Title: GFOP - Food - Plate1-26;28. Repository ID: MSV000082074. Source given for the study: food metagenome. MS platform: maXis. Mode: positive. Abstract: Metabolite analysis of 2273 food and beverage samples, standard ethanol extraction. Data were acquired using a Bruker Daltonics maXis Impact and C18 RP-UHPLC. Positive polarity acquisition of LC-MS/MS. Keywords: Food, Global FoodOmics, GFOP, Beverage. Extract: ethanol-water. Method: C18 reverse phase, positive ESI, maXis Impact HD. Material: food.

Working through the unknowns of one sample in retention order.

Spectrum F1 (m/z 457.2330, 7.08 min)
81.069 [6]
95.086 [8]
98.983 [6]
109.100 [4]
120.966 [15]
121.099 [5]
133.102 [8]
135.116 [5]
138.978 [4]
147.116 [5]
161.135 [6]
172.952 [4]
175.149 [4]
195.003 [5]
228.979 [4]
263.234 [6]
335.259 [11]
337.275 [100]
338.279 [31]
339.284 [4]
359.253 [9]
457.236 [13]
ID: The ion is C21H39NaO7P+. Another ion of the same compound would help confirm this.

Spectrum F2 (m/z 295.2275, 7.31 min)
81.033 [33] "C5H5O+"
81.069 [28] "C6H9+"
91.054 [22] "C7H7+"
93.069 [21] "C7H9+"
95.049 [40] "C6H7O+"
95.085 [23] "C7H11+"
105.070 [30] "C8H9+"
107.086 [34] "C8H11+"
109.066 [16]
109.102 [25] "C8H13+"
119.085 [28] "C9H11+"
121.101 [18] "C9H13+"
123.117 [17] "C9H15+"
133.100 [49] "C10H13+"
135.116 [16] "C10H15+"
147.117 [19] "C11H15+"
151.111 [100] "C10H15O+"
158.191 [29]
161.133 [18]
165.129 [65]
186.221 [16]
277.216 [16] "C18H29O2+ (loss of H2O)"
ID: Tentatively the lipid FA 18:3;O (C18H30O3, [M+H]+).

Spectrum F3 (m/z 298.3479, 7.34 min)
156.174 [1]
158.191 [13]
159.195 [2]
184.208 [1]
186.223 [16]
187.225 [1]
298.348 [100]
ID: The ion is C20H44N+. This scan alone may not settle the call.

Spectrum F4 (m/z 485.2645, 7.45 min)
95.084 [8]
121.106 [4]
135.116 [5] "C10H15+"
148.997 [100] "C2H7NaO4P+"
161.131 [6]
167.008 [8] "C2H9NaO5P+"
263.235 [6] "C16H32NaO+"
337.273 [91] "C21H37O3+"
338.278 [28]
339.287 [7] "C19H40NaO3+"
359.252 [8]
377.269 [9] "C23H37O4+"
485.261 [38] "C23H43NaO7P+ precursor"
ID: Tentatively CCCCCC=CCC=CCCCCCCCC(=O)OCC(O)COP(=O)(O)OCC or a related isomer (C23H43O7P, [M+Na]+).
Ranked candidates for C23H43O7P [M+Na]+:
CCCCCC=CCC=CCCCCCCCC(=O)OCC(O)COP(=O)(O)OCC, p=0.35
CCCCCC=CCC=CCCCCCCCC(=O)OCC(O)COP(=O)(OC)OC (in silico), p=0.07
none of these, p=0.58

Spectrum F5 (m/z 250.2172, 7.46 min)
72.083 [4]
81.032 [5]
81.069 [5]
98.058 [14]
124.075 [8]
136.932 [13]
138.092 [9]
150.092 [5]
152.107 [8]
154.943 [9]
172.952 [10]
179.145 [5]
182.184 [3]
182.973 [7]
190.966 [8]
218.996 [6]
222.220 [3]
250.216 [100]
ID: The ion is C16H28NO+. This scan alone may not settle the call.

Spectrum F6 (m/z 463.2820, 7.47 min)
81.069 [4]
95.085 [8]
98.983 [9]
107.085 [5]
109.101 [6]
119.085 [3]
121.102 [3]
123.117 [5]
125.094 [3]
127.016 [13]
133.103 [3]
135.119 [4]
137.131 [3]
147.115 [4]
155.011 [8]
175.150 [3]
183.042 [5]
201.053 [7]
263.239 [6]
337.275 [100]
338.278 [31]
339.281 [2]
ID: The ion is C23H44O7P+.

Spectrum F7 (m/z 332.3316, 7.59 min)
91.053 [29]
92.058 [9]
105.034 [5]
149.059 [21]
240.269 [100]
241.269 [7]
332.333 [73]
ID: Formula candidates: C23H42N+ 0.67. Assuming C23H42N+: main product ions: 240.269 C16H34N+, 91.053 C7H7+.

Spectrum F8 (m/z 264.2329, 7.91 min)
81.033 [8] "C5H5O+"
86.095 [5]
95.049 [5] "C6H7O+"
95.086 [4] "C7H11+"
112.075 [11]
124.113 [5]
138.090 [6]
152.107 [6] "C9H14NO+"
179.143 [4] "C12H19O+ (loss of C5H11N)"
236.237 [5] "C16H30N+ (loss of CO)"
264.232 [100] "C17H30NO+ precursor"
ID: The ion is C17H30NO+.

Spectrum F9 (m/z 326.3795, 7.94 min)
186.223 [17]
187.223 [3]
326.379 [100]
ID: The ion is C22H48N+. This scan alone may not settle the call.

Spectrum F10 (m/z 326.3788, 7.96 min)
186.222 [23] "C12H28N+"
187.223 [3]
326.379 [100] "C22H48N+ precursor"
ID: Likely Didecyl-dimethylammonium, CCCCCCCCCC[N+](C)(C)CCCCCCCCCC or a close isomer (C22H48N, [M]+). This scan alone may not settle the call.
Ranked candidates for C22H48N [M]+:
Didecyl-dimethylammonium, CCCCCCCCCC[N+](C)(C)CCCCCCCCCC, p=0.80
none of these, p=0.20

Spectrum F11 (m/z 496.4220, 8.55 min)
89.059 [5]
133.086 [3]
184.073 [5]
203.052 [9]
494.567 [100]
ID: Best ion formula, uncertain: C26H58NO7+. Some main peaks are unassigned, so the spectrum may be mixed.

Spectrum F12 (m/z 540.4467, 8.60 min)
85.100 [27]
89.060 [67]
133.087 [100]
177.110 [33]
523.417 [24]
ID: C28H62NO8+; most likely C28H58O8 as [M+NH4]+. No structure assigned.

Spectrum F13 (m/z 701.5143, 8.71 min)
137.131 [5]
175.149 [6] "C13H19+"
183.045 [10]
263.233 [11]
313.274 [17] "C19H37O3+"
573.485 [14] "C37H65O4+"
574.495 [5]
575.504 [100] "C37H67O4+"
576.458 [8]
576.507 [42]
577.506 [10]
ID: Tentatively 1-palmitoyl-2-linoleoyl-glycero-3-phosphoethanol, CCCCCC=CCC=CCCCCCCCC(=O)OC(COC(=O)CCCCCCCCCCCCCCC)COP(=O)(O)OCC or a related isomer (C39H73O8P, [M+H]+). Likely class: Glycerophospholipids.
Ranked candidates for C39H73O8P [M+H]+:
1-palmitoyl-2-linoleoyl-glycero-3-phosphoethanol, CCCCCC=CCC=CCCCCCCCC(=O)OC(COC(=O)CCCCCCCCCCCCCCC)COP(=O)(O)OCC, p=0.54
CCCCCC=CCC=CCCCCCCCC(=O)OCC(COP(=O)(O)OCC)OC(=O)CCCCCCCCCCCCCCC, p=0.13
CCCCCC=CCC=CCCCCCCCC(=O)OC(COC(=O)C(C)CCCCCCCCCCCCC)COP(=O)(O)OCC, p=0.03
none of these, p=0.30

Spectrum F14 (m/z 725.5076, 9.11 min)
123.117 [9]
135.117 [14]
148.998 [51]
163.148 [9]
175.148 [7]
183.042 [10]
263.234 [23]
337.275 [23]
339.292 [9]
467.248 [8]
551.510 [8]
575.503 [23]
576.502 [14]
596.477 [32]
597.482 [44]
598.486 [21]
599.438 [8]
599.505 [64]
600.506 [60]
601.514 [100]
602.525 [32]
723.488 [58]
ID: Best ion formula, uncertain: C41H74O8P+.

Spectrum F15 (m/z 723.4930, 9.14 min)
109.101 [16] "C8H13+"
123.118 [12] "C9H15+"
148.997 [36] "C2H7NaO4P+"
149.134 [11]
183.041 [22]
261.222 [9] "C18H29O+"
263.236 [20] "C18H31O+"
335.255 [13] "C19H36NaO3+"
337.275 [11] "C21H37O3+"
467.258 [13]
575.501 [12]
576.501 [9]
595.471 [80]
596.478 [29]
597.487 [50]
598.485 [15]
599.503 [100] "C37H68NaO4+"
600.510 [43]
601.520 [51]
602.526 [18]
721.483 [13]
723.491 [58] "C39H73NaO8P+ precursor"
ID: Tentatively CCCCCC=CCC=CCCCCCCCC(=O)OCC(COP(=O)(O)OCC)OC(=O)CCCCCCCCCCCCCCC or a related isomer (C39H73O8P, [M+Na]+). Another ion of the same compound would help confirm this.

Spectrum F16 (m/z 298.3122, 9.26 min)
102.090 [6]
116.109 [3]
256.262 [18] "C16H34NO+ (loss of C3H6)"
257.266 [6]
298.311 [100] "C19H40NO+ precursor"
ID: C19H40NO+; most likely C19H39NO as [M+H]+. No structure assigned. This scan alone may not settle the call.

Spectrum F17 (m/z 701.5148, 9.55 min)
81.069 [5] "C6H9+"
95.085 [7] "C7H11+"
109.099 [4]
121.100 [7]
133.101 [7] "C10H13+"
135.117 [6] "C10H15+"
137.133 [6] "C10H17+"
155.009 [4]
183.041 [16] "C5H12O5P+"
239.237 [11] "C16H31O+"
263.238 [8]
313.279 [13]
314.278 [4]
337.277 [6]
573.490 [43]
574.492 [22] "C37H66O4+•"
575.503 [100] "C37H67O4+"
576.508 [42]
577.513 [12]
698.975 [4]
699.477 [49]
699.978 [38]
ID: Tentatively 1-palmitoyl-2-linoleoyl-glycero-3-phosphoethanol, CCCCCC=CCC=CCCCCCCCC(=O)OC(COC(=O)CCCCCCCCCCCCCCC)COP(=O)(O)OCC or a related isomer (C39H73O8P, [M+H]+).
Ranked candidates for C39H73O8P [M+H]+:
1-palmitoyl-2-linoleoyl-glycero-3-phosphoethanol, CCCCCC=CCC=CCCCCCCCC(=O)OC(COC(=O)CCCCCCCCCCCCCCC)COP(=O)(O)OCC, p=0.64
CCCCCC=CCC=CCCCCCCCC(=O)OCC(COP(=O)(O)OCC)OC(=O)CCCCCCCCCCCCCCC, p=0.11
CCCCCC=CCC=CCCCCCCCC(=O)OC(COC(=O)C(C)CCCCCCCCCCCCC)COP(=O)(O)OCC, p=0.06
CCCCCCCC=CCCCCCCCC(=O)OCC(COP(=O)(O)OCC)OC(=O)CCCCCCCC=CCCCCCCC, p=0.04
CCCCCC=CCCCCCCCC(=O)OCC(COP(=O)(O)OCC)OC(=O)CCCCCCCC=CCCCCCCCCC, p=0.04
none of these, p=0.11

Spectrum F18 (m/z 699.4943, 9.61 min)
121.099 [3]
123.115 [6]
135.120 [3]
183.042 [10]
239.239 [5]
240.242 [3]
245.223 [3]
261.222 [3]
263.241 [5]
313.275 [16]
337.274 [7] "C21H37O3+"
355.302 [4]
384.328 [17]
385.328 [6]
401.355 [9]
573.490 [36]
574.489 [17]
575.503 [100] "C37H67O4+"
576.503 [26]
577.518 [7] "C37H69O4+"
599.505 [3]
665.603 [4]
ID: Best ion formula, uncertain: C39H72O8P+. Another ion of the same compound would help confirm this.

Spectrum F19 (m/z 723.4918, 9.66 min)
95.085 [11] "C7H11+"
109.100 [11] "C8H13+"
135.117 [9] "C10H15+"
148.997 [100] "C2H7NaO4P+"
167.009 [11]
183.042 [16]
263.242 [11]
337.277 [16]
465.240 [9]
467.256 [11]
573.488 [11] "C37H65O4+"
575.497 [21]
595.471 [66]
596.477 [24]
597.483 [48]
598.491 [13] "C37H67NaO4+•"
599.503 [95] "C37H68NaO4+"
600.505 [35]
601.519 [57]
602.518 [17]
721.477 [41]
723.490 [52] "C39H73NaO8P+ precursor"
ID: Best ion formula, uncertain: C39H73NaO8P+. Another ion of the same compound would help confirm this.

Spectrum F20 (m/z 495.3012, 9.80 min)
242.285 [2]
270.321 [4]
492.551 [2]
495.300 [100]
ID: The ion is C29H45NaO3P+. Another ion of the same compound would help confirm this.

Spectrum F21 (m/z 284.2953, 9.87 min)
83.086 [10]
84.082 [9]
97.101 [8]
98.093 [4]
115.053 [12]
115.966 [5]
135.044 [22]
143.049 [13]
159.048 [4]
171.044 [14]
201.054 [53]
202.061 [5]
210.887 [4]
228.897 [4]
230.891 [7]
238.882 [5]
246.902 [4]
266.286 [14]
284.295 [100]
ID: The ion is C18H38NO+. This scan alone may not settle the call.

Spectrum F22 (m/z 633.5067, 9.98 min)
85.101 [2] "C6H13+"
127.112 [2] "C8H15O+"
155.145 [2]
183.174 [4] "C12H23O+"
211.206 [1] "C14H27O+"
383.316 [8] "C23H43O4+"
384.323 [4]
405.299 [5] "C23H42NaO4+"
406.304 [2]
411.350 [17]
412.353 [6]
413.356 [2]
433.329 [10] "C25H46NaO4+"
434.337 [2]
439.380 [7] "C27H51O4+"
440.382 [2]
461.362 [2] "C27H50NaO4+"
467.411 [6] "C29H55O4+"
468.411 [2]
489.393 [4] "C29H54NaO4+"
490.394 [1]
633.507 [100] "C37H70NaO6+ precursor"
ID: The ion is C37H70NaO6+.
